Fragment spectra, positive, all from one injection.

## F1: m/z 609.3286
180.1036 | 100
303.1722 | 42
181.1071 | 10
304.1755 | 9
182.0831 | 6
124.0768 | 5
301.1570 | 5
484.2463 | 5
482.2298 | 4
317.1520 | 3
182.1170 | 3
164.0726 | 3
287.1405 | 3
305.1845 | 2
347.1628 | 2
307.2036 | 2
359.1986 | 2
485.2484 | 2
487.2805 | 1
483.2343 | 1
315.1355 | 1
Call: C33H45N4O7+; most likely C33H44N4O7 as [M+H]+. No structure assigned. Class: Tetrapyrroles and derivatives. Confidence 0.87. Retention time: 3.9 min.
Candidates for C33H44N4O7 [M+H]+, with the chance of each: CCC1=C(C)C(Cc2[nH]c(Cc3[nH]c(CC4NC(=O)C(C)=C4CCO)c(C)c3CCC(=O)O)c(CCC(=O)O)c2C)NC1=O 30%; CC=C1C(=O)NC(Cc2[nH]c(Cc3[nH]c(=CC4NC(=O)C(C)C4CC)c(=CO)c3CCC(=O)O)c(CCC(=O)O)c2C)C1C 4%; CCC1C(=O)NC(Cc2[nH]c(Cc3[nH]c(C=C4NC(=O)C(C)C4CC)c(C)c3CCC(=O)O)c(CCC(=O)O)c2C)C1=CO 4%; other 62%
Annotated peaks: 124.0768 = C7H10NO+; 180.1036 = C10H14NO2+; 182.0831 = C9H12NO3+; 301.1570 = C17H21N2O3+; 303.1722 = C17H23N2O3+

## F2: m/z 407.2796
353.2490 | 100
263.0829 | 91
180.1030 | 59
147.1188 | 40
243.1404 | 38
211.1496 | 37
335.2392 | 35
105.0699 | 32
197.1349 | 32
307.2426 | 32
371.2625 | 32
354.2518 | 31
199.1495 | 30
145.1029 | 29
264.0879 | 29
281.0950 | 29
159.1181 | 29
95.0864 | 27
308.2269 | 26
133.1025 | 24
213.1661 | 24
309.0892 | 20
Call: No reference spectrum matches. No confident formula. Precursor loses 2 H2O to 371.2625, 3 H2O to 353.2490. Retention time: 3.9 min.

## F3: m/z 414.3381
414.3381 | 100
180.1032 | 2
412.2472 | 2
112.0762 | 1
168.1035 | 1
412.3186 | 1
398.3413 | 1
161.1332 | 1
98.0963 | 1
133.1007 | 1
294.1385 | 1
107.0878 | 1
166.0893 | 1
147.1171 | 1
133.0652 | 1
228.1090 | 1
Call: C27H44NO2+; most likely C27H43NO2 as [M+H]+. No structure assigned. Confidence 0.73. Retention time: 3.9 min.
Candidates for C27H43NO2 [M+H]+, with the chance of each: Ebeiedinone, CC1CCC2C(C)C3CCC4C(CC5C4CC(=O)C4CC(O)CCC45C)C3CN2C1 18%; CC1CCC2C(C)C3C(CC4C5CC=C6CC(O)CCC6(C)C5CCC43C)ON2C1 7%; Rubijervine, CC1CCC2C(C)C3C(CC4C5CC=C6CC(O)CCC6(C)C5CC(O)C43C)N2C1 6%; Isorubijervine, CC1CCC2C(C)C3C(CC4C5CC=C6CC(O)CCC6(C)C5CCC43CO)N2C1 4%; Petiline, CC1CCC(C(C)C2CCC3C4CC(=O)C5CC(O)CCC5(C)C4CCC23C)=NC1 3%; other 62%
Annotated peaks: 98.0963 = C6H12N+; 107.0878 = C8H11+; 112.0762 = C6H10NO+; 133.0652 = C9H9O+; 133.1007 = C10H13+; 147.1171 = C11H15+; 161.1332 = C12H17+; 166.0893 = C9H12NO2+; 168.1035 = C9H14NO2+; 180.1032 = C10H14NO2+; 414.3381 = C27H44NO2+ precursor

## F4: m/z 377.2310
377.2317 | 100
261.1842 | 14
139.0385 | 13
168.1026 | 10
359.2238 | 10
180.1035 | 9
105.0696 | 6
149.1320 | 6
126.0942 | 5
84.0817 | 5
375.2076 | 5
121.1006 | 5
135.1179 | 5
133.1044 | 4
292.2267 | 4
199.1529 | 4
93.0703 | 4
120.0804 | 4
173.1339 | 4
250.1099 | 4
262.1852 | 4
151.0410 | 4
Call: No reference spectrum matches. No confident formula. Precursor loses H2O to 359.2238. Small ions: 84.0817 C5H10N+. Retention time: 3.9 min.

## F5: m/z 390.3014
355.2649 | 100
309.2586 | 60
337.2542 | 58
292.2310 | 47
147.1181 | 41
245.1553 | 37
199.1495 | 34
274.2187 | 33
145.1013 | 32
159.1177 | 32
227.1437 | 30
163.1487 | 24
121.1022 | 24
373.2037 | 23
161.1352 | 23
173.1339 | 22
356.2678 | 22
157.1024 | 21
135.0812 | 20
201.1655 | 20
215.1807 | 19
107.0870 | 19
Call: Tentative composition C24H40NO3+. Possibly formed in the source. Confidence 0.54. Retention time: 3.9 min.
Annotated peaks: 107.0870 = C8H11+; 121.1022 = C9H13+; 135.0812 = C9H11O+; 145.1013 = C11H13+; 147.1181 = C11H15+; 157.1024 = C12H13+; 159.1177 = C12H15+; 161.1352 = C12H17+; 163.1487 = C12H19+; 173.1339 = C13H17+; 199.1495 = C15H19+; 201.1655 = C15H21+; 215.1807 = C16H23+; 245.1553 = C16H21O2+; 274.2187 = C18H28NO+; 292.2310 = C18H30NO2+ loss of C6H10O; 309.2586 = C23H33+ loss of CH7NO3; 337.2542 = C24H33O+ loss of 2 H2O + NH3; 355.2649 = C24H35O2+ loss of H2O + NH3

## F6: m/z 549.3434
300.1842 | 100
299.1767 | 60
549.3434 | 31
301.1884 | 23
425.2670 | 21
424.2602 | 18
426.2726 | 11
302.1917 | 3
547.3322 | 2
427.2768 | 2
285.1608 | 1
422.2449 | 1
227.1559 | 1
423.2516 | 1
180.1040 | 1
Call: Tentative composition C32H43N4O4+. The selected precursor is its M+2 isotope peak. Confidence 0.55. Retention time: 4.0 min.

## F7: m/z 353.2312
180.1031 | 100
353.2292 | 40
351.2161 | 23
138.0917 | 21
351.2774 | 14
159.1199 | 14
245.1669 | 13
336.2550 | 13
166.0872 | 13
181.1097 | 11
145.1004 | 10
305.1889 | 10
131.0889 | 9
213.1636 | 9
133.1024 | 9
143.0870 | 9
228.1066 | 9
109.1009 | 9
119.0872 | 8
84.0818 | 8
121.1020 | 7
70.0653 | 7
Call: Tentative composition C20H33O5+. This scan alone may not settle the call. Much of the strong signal is not assigned to this ion. Retention time: 4.1 min.

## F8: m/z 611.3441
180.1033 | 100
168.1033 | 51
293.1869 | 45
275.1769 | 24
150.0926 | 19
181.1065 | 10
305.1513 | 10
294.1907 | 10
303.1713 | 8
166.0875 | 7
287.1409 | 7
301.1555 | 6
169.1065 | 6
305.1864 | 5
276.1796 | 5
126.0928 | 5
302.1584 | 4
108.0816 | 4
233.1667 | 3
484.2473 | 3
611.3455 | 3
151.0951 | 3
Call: Tentative composition C33H47N4O7+. Class: Tetrapyrroles and derivatives. This scan alone may not settle the call. Confidence 0.81. Retention time: 4.1 min.
Annotated peaks: 108.0816 = C7H10N+; 126.0928 = C7H12NO+; 150.0926 = C9H12NO+; 166.0875 = C9H12NO2+; 168.1033 = C9H14NO2+; 180.1033 = C10H14NO2+; 275.1769 = C16H23N2O2+; 287.1409 = C16H19N2O3+; 302.1584 = C21H20NO+; 611.3455 = C33H47N4O7+ precursor

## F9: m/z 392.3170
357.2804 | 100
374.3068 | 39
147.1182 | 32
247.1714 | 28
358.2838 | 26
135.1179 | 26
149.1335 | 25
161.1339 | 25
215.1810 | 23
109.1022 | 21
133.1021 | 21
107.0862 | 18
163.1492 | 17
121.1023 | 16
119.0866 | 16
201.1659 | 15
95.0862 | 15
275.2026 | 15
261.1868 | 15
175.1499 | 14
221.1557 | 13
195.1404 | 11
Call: Tentatively CC(CCC(=O)O)C1CCC2C3C(O)CC4CC(N)CCC4(C)C3CCC12C or a related isomer (C24H41NO3, [M+H]+). Class: Steroids and steroid derivatives. Confidence 0.51. Retention time: 4.2 min.
Candidates for C24H41NO3 [M+H]+, with the chance of each: CC(CCC(=O)O)C1CCC2C3C(O)CC4CC(N)CCC4(C)C3CCC12C 12%; CC(CCC(=O)O)C1CCC2C3CCC4CC(N)CCC4(C)C3CC(O)C12C 8%; other 80%
Annotated peaks: 95.0862 = C7H11+; 107.0862 = C8H11+; 109.1022 = C8H13+; 119.0866 = C9H11+; 121.1023 = C9H13+; 133.1021 = C10H13+; 135.1179 = C10H15+; 147.1182 = C11H15+; 149.1335 = C11H17+; 161.1339 = C12H17+; 163.1492 = C12H19+; 175.1499 = C13H19+; 195.1404 = C12H19O2+; 201.1659 = C15H21+; 215.1810 = C16H23+; 221.1557 = C14H21O2+; 247.1714 = C16H23O2+; 261.1868 = C17H25O2+; 275.2026 = C18H27O2+; 357.2804 = C24H37O2+ loss of H2O + NH3; 374.3068 = C24H40NO2+ loss of H2O

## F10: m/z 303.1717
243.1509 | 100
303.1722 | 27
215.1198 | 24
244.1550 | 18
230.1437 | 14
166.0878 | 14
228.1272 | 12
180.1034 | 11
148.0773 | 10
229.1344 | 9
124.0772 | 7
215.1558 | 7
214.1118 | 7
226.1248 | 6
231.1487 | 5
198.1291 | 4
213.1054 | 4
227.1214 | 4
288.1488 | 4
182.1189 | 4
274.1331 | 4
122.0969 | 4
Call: Tentatively CCC1=C(C)C(=O)NC1=Cc1[nH]c(C)c(CCC(=O)O)c1C or a related isomer (C17H22N2O3, [M+H]+). Class: Tetrapyrroles and derivatives. Confidence 0.52. Retention time: 4.2 min.
Candidates for C17H22N2O3 [M+H]+, with the chance of each: CCC1=C(C)C(=O)NC1=Cc1[nH]c(C)c(CCC(=O)O)c1C 20%; CCC1=C(CC)C(=Cc2[nH]cc(CCC(=O)O)c2C)NC1=O 4%; CCC1=C(C)C(=O)NC1=Cc1cc(C)c(CCCC(=O)O)[nH]1 3%; other 73%
Annotated peaks: 124.0772 = C7H10NO+; 148.0773 = C9H10NO+; 166.0878 = C9H12NO2+; 180.1034 = C10H14NO2+; 215.1198 = C13H15N2O+ loss of C4H8O2; 215.1558 = C14H19N2+ loss of C3H4O3; 226.1248 = C15H16NO+ loss of C2H7NO2; 229.1344 = C14H17N2O+ loss of C3H6O2; 243.1509 = C15H19N2O+ loss of C2H4O2; 303.1722 = C17H23N2O3+ precursor

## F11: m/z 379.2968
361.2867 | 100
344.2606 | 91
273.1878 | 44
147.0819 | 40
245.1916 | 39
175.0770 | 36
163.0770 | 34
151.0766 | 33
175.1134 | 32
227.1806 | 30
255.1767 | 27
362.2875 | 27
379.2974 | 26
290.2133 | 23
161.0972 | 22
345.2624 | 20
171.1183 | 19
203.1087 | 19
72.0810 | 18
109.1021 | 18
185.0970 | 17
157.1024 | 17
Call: C22H39N2O3+; most likely C22H38N2O3 as [M+H]+. No structure assigned. Confidence 0.77. Retention time: 4.2 min.
Annotated peaks: 72.0810 = C4H10N+; 109.1021 = C8H13+; 147.0819 = C10H11O+; 151.0766 = C9H11O2+; 157.1024 = C12H13+; 161.0972 = C11H13O+; 163.0770 = C10H11O2+; 171.1183 = C13H15+; 175.0770 = C11H11O2+; 175.1134 = C12H15O+; 185.0970 = C13H13O+; 203.1087 = C13H15O2+; 245.1916 = C17H25O+; 290.2133 = C18H28NO2+ loss of C4H11NO; 344.2606 = C22H34NO2+ loss of H2O + NH3; 361.2867 = C22H37N2O2+ loss of H2O; 379.2974 = C22H39N2O3+ precursor

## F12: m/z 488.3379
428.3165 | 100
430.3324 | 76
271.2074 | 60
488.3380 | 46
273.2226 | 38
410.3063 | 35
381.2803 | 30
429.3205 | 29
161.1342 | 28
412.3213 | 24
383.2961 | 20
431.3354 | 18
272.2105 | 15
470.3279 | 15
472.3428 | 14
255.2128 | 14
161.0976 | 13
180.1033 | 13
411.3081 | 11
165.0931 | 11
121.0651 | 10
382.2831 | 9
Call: Tentatively CC(=O)OC1CCC2(C)C(CCC3C2CCC2(C)C3CC3OC4(OCC(C)CC4=NO)C(C)C32)C1 or a related isomer (C29H45NO5, [M+H]+). Class: Steroids and steroid derivatives. Confidence 0.51. Retention time: 4.2 min.
Candidates for C29H45NO5 [M+H]+, with the chance of each: CC(=O)OC1CCC2(C)C(CCC3C2CCC2(C)C3CC3OC4(OCC(C)CC4=NO)C(C)C32)C1 17%; CC(=O)OC1CCC2(C)C(CCC3C2CCC2(C)C3CC3OC4(CC(C)CO4)C(=NO)C(C)C32)C1 4%; other 79%
Annotated peaks: 121.0651 = C8H9O+; 161.0976 = C11H13O+; 161.1342 = C12H17+; 165.0931 = C10H13O2+; 180.1033 = C10H14NO2+; 255.2128 = C19H27+; 271.2074 = C19H27O+; 273.2226 = C19H29O+; 381.2803 = C26H37O2+; 383.2961 = C26H39O2+; 410.3063 = C27H40NO2+ loss of C2H6O3; 428.3165 = C27H42NO3+ loss of C2H4O2; 430.3324 = C27H44NO3+ loss of C2H2O2; 470.3279 = C29H44NO4+ loss of H2O; 488.3380 = C29H46NO5+ precursor

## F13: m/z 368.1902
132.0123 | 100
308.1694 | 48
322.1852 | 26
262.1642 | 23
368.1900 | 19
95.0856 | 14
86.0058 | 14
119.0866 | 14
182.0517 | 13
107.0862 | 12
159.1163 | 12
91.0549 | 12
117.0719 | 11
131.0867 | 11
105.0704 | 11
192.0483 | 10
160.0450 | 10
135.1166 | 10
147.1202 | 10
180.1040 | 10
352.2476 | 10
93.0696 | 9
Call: C19H30NO4S+; most likely C19H29NO4S as [M+H]+. No structure assigned. Confidence 0.86. Retention time: 4.3 min.
Annotated peaks: 86.0058 = C3H4NS+; 91.0549 = C7H7+; 93.0696 = C7H9+; 95.0856 = C7H11+; 105.0704 = C8H9+; 107.0862 = C8H11+; 117.0719 = C9H9+; 119.0866 = C9H11+; 131.0867 = C10H11+; 132.0123 = C4H6NO2S+; 135.1166 = C10H15+; 147.1202 = C8H19S+; 159.1163 = C12H15+; 160.0450 = C6H10NO2S+; 180.1040 = C10H14NO2+; 192.0483 = C10H10NOS+; 262.1642 = C16H24NS+; 308.1694 = C17H26NO2S+ loss of C2H4O2; 322.1852 = C18H28NO2S+ loss of CH2O2

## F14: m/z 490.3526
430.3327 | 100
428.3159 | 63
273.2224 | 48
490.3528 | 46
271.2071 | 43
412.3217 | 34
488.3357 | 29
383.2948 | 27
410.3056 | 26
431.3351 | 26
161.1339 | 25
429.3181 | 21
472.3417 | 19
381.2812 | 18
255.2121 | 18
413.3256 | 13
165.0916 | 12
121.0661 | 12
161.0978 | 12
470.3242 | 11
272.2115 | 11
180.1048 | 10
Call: C29H48NO5+; most likely C29H47NO5 as [M+H]+. No structure assigned. Class: Steroids and steroid derivatives. Confidence 0.88. Retention time: 4.3 min.
Candidates for C29H47NO5 [M+H]+, with the chance of each: CC(=O)OC1CC(CO)CNC12OC1CC3C4CCC5CC(O)CCC5(C)C4CCC3(C)C1C2C (in silico) 10%; CC(=O)OC1CCC2(C)C(CCC3C2CCC2(C)C3CC3OC4(NCC(CO)CC4O)C(C)C32)C1 (in silico) 3%; other 87%
Annotated peaks: 121.0661 = C8H9O+; 161.0978 = C11H13O+; 161.1339 = C12H17+; 165.0916 = C10H13O2+; 180.1048 = C10H14NO2+; 255.2121 = C19H27+; 271.2071 = C19H27O+; 273.2224 = C19H29O+; 381.2812 = C26H37O2+; 383.2948 = C26H39O2+; 412.3217 = C27H42NO2+ loss of C2H6O3; 428.3159 = C27H42NO3+ loss of C2H6O2; 430.3327 = C27H44NO3+ loss of C2H4O2; 472.3417 = C29H46NO4+ loss of H2O; 490.3528 = C29H48NO5+ precursor

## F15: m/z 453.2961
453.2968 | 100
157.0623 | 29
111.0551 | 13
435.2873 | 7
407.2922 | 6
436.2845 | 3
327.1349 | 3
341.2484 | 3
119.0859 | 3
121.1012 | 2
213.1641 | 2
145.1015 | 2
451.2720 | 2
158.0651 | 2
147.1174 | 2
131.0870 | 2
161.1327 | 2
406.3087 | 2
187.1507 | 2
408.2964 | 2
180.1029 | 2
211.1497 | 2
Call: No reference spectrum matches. No confident formula. Precursor loses H2O to 435.2873, CH2O2 to 407.2922. Small ions: 131.0870 C10H11+. Retention time: 4.4 min.

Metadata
Sample origin: Homo sapiens
Instrument: maXis
Preparation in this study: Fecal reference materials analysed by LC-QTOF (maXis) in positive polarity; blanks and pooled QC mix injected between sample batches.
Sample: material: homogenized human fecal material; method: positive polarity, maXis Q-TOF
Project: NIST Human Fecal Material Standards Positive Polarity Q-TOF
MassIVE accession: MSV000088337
